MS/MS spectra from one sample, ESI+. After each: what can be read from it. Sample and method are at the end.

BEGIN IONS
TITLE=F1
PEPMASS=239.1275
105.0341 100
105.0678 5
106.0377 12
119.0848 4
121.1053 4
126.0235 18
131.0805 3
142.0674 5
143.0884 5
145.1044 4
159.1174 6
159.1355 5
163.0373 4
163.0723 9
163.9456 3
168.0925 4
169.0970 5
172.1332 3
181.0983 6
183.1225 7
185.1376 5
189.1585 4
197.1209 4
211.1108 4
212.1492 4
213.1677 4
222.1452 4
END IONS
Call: Best ion formula, uncertain: C13H19O4+. It comes off at 257 s.
Peak assignments: 105.0341: C7H5O+ | 119.0848: C9H11+ | 159.1174: C12H15+ loss of CH4O4

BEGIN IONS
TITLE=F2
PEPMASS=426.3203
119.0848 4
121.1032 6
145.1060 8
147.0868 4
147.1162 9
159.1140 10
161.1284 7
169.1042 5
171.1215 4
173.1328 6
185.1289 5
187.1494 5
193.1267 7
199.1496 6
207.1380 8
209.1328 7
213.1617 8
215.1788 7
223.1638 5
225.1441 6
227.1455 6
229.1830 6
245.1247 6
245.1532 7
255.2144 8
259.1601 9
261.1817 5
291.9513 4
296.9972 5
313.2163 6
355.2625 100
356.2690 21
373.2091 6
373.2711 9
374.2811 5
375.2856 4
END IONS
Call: [M+NH4]+ of C24H40O5; probably cholic acid, CC(CCC(=O)O)C1CCC2C3C(O)CC4CC(O)CCC4(C)C3CC(O)C12C or a near isomer. Likely class: Steroids and steroid derivatives. It comes off at 298 s.
Peak assignments: 119.0848: C9H11+ | 121.1032: C9H13+ | 147.1162: C11H15+ | 173.1328: C13H17+ | 187.1494: C14H19+ | 199.1496: C15H19+ | 207.1380: C13H19O2+ | 209.1328: C16H17+ | 215.1788: C16H23+ | 227.1455: C16H19O+ | 313.2163: C21H29O2+ | 355.2625: C24H35O2+ loss of H9NO3 | 373.2711: C24H37O3+ loss of 2 H2O + NH3
Possible structures for C24H40O5 [M+NH4]+ (probability): 0.23 cholic acid, CC(CCC(=O)O)C1CCC2C3C(O)CC4CC(O)CCC4(C)C3CC(O)C12C | 0.05 CC(CCC(=O)O)C1CC(O)C2C3CCC4CC(O)CCC4(C)C3C(O)CC12C | 0.04 CC(CCC(=O)O)C1CCC2C3C(CCC12C)C1(C)CCC(O)CC1CC3(O)O | 0.04 1beta,3alpha,7alpha-Trihydroxy-5beta-cholan-24-oic Acid, CC(CCC(=O)O)C1CCC2C3C(O)CC4CC(O)CC(O)C4(C)C3CCC12C | 0.04 avicholic acid, CC(CCC(=O)O)C1C(O)CC2C3C(O)CC4CC(O)CCC4(C)C3CCC21C | 0.60 other

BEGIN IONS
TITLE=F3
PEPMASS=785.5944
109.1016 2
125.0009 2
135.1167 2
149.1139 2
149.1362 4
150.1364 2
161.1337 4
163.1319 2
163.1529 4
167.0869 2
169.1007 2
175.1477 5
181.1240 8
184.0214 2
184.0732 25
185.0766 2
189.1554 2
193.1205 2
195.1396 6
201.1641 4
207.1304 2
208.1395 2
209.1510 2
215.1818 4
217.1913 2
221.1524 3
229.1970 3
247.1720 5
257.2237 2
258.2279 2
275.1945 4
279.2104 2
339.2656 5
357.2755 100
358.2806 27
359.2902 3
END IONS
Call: Ion formula C48H81O8+; adduct and structure open. It comes off at 334 s.

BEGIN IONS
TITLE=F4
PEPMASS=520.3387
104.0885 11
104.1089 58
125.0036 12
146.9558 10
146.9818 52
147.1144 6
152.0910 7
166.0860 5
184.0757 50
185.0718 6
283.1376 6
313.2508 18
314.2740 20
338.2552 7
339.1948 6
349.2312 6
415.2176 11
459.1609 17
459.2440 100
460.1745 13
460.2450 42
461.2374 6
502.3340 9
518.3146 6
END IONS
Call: Best ion formula, uncertain: C26H51NO7P+. Much of the strong signal is not assigned to this ion. It comes off at 352 s.

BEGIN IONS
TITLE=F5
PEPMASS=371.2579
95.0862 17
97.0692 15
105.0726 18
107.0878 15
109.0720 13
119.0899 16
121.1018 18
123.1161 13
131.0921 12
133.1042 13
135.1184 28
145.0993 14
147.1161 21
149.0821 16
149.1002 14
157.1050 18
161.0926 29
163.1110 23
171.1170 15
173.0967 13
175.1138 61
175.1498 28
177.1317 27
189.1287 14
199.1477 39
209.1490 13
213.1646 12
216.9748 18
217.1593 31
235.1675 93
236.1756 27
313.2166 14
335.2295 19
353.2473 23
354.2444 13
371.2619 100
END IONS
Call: [M+H]+ of C24H34O3, probably 3-oxochola-4,6-dien-24-oate, CC(CCC(=O)O)C1CCC2C3C=CC4=CC(=O)CCC4(C)C3CCC12C. Likely class: Steroids and steroid derivatives. It comes off at 363 s.
Peak assignments: 95.0862: C7H11+ | 107.0878: C8H11+ | 121.1018: C9H13+ | 123.1161: C9H15+ | 135.1184: C10H15+ | 147.1161: C11H15+ | 163.1110: C11H15O+ | 171.1170: C13H15+ | 173.0967: C12H13O+ | 175.1138: C12H15O+ | 175.1498: C13H19+ | 189.1287: C13H17O+ | 199.1477: C15H19+ | 213.1646: C16H21+ | 217.1593: C15H21O+ | 235.1675: C15H23O2+ | 313.2166: C21H29O2+ loss of C3H6O | 353.2473: C24H33O2+ loss of H2O | 371.2619: C24H35O3+ (precursor)
Possible structures for C24H34O3 [M+H]+ (probability): 0.82 3-oxochola-4,6-dien-24-oate, CC(CCC(=O)O)C1CCC2C3C=CC4=CC(=O)CCC4(C)C3CCC12C | 0.03 C=CCC1CC2=CC(=O)CCC2(C)C2CCC3(C)C(CC(=O)O)CCC3C12 | 0.15 other

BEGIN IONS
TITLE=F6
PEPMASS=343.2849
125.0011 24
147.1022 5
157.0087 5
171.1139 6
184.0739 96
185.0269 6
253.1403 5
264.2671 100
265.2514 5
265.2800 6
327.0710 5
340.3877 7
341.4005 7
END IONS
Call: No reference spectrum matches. Formula candidates: C21H35N4+ (56% of fragment height). It comes off at 388 s.

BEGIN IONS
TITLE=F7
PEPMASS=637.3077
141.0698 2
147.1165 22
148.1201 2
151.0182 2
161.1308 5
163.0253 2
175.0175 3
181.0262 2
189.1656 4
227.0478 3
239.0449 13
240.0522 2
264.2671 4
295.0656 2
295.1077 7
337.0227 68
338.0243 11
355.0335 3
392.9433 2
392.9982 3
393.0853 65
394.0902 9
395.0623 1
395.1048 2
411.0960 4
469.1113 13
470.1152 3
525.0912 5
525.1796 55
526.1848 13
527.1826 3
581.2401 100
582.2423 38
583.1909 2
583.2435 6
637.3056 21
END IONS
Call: Best ion formula, uncertain: C33H51O8P2+. It comes off at 448 s.
Peak assignments: 147.1165: C11H15+ | 189.1656: C14H21+ | 393.0853: C15H23O8P2+ | 525.1796: C25H35O8P2+ | 581.2401: C29H43O8P2+ loss of C4H8 | 637.3056: C33H51O8P2+ (precursor)
Possible structures for C33H50O8P2 [M+H]+ (probability): 0.47 CC(C)(C)c1ccc(OP2(=O)OCC3(CO2)COP(=O)(Oc2ccc(C(C)(C)C)cc2C(C)(C)C)OC3)c(C(C)(C)C)c1 | 0.53 other

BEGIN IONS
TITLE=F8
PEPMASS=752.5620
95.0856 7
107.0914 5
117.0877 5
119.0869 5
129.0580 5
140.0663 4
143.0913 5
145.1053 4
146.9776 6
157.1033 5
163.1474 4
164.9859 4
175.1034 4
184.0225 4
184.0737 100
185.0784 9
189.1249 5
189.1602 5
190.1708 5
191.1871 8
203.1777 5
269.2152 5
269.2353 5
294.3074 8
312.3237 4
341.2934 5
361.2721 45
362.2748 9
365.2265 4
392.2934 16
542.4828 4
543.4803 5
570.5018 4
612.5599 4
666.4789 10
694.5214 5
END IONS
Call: Best ion formula, uncertain: C43H79NO7P+. It comes off at 466 s.
Peak assignments: 95.0856: C7H11+ | 119.0869: C9H11+ | 157.1033: C12H13+ | 163.1474: C12H19+ | 184.0737: C5H15NO4P+ | 361.2721: C23H37O3+ | 543.4803: C36H63O3+ | 694.5214: C40H73NO6P+ loss of C3H6O

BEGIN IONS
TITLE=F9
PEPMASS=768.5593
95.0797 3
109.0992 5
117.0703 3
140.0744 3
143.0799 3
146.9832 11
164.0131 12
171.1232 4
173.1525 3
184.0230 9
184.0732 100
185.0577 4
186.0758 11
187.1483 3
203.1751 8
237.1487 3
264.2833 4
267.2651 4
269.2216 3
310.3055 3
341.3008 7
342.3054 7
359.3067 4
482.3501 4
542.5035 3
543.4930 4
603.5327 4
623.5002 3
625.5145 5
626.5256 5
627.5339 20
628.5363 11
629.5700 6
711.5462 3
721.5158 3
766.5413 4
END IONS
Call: Best ion formula, uncertain: C43H79NO8P+. Likely class: Glycerophospholipids. It comes off at 472 s.
Peak assignments: 146.9832: C4H4O4P+ | 184.0230: C7H6NO5+ | 184.0732: C5H15NO4P+ | 626.5256: C37H73NO4P+ | 627.5339: C41H71O4+ | 628.5363: C40H70NO4+

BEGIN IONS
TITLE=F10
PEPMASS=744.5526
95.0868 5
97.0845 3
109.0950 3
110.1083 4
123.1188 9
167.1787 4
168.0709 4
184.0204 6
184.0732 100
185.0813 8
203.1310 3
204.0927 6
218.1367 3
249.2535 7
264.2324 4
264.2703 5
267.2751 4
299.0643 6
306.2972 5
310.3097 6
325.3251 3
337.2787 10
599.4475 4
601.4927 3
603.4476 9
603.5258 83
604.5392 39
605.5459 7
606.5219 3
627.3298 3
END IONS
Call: Best ion formula, uncertain: C41H79NO8P+. It comes off at 481 s.
Peak assignments: 95.0868: C7H11+ | 123.1188: C9H15+ | 184.0732: C5H15NO4P+ | 185.0813: C9H13O4+ | 264.2324: C17H30NO+ | 264.2703: C18H34N+ | 310.3097: C20H40NO+ | 603.4476: C33H64O7P+

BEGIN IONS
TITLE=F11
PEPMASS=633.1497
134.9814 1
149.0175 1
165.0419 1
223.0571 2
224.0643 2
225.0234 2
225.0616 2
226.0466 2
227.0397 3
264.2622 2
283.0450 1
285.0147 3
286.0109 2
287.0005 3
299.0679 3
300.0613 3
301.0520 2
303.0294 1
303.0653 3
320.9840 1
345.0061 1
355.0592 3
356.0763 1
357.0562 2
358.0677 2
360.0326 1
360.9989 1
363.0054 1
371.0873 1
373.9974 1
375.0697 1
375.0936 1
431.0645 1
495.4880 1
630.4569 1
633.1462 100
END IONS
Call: Reads as siloxane background ion. This scan alone may not settle the call. It comes off at 485 s.

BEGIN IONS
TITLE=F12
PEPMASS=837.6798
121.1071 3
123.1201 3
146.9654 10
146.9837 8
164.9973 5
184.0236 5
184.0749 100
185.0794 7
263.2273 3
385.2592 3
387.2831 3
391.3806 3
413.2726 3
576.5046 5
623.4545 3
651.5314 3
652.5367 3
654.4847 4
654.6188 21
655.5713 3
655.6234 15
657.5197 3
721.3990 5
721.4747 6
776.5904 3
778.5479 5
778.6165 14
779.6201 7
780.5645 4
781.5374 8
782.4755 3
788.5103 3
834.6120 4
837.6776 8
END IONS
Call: Best ion formula, uncertain: C47H95N2NaO6P+. It comes off at 497 s.
Peak assignments: 778.6165: C44H86NNaO6P+ loss of C3H9N | 837.6776: C47H95N2NaO6P+ (precursor)

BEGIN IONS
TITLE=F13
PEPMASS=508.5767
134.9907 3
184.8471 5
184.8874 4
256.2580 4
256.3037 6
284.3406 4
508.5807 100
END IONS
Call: Best ion formula, uncertain: C35H74N+. This scan alone may not settle the call. It comes off at 509 s.

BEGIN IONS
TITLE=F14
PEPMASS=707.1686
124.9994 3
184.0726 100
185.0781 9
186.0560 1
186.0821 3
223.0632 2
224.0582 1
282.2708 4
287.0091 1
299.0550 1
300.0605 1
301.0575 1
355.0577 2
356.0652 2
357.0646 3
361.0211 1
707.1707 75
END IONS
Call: Reads as siloxane background ion. This scan alone may not settle the call. It comes off at 512 s.

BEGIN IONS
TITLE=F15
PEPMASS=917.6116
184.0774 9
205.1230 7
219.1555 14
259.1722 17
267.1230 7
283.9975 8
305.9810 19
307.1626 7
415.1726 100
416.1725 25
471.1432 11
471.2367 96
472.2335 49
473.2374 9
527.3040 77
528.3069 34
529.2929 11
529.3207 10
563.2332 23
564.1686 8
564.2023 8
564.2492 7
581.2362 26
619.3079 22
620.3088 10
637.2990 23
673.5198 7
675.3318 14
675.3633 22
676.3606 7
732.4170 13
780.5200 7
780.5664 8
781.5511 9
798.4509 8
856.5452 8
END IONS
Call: Best ion formula, uncertain: C56H85O10+. It comes off at 515 s.
Peak assignments: 205.1230: C13H17O2+ | 259.1722: C17H23O2+ | 267.1230: C14H19O5+ | 527.3040: C31H43O7+ | 529.2929: C34H41O5+ | 529.3207: C31H45O7+ | 563.2332: C32H35O9+ | 581.2362: C32H37O10+ | 637.2990: C36H45O10+ | 675.3633: C40H51O9+
Possible structures for C56H84O10 [M+H]+ (probability): 0.47 CC(C)(C)c1cc(CCC(=O)OCC(CO)(COC(=O)CCc2cc(C(C)(C)C)c(O)c(C(C)(C)C)c2)COC(=O)CCc2cc(C(C)(C)C)c(O)c(C(C)(C)C)c2)cc(C(C)(C)C)c1O | 0.53 other

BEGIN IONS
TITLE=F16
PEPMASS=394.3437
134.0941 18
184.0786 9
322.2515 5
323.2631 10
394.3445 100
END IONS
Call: Ion formula C28H44N+; adduct and structure open. This scan alone may not settle the call. It comes off at 522 s.

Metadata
Source given for the study: animalia
Instrument: maXis
Preparation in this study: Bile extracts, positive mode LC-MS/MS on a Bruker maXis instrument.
Material: bile
Method: positive mode LC-MS/MS, maXis
Data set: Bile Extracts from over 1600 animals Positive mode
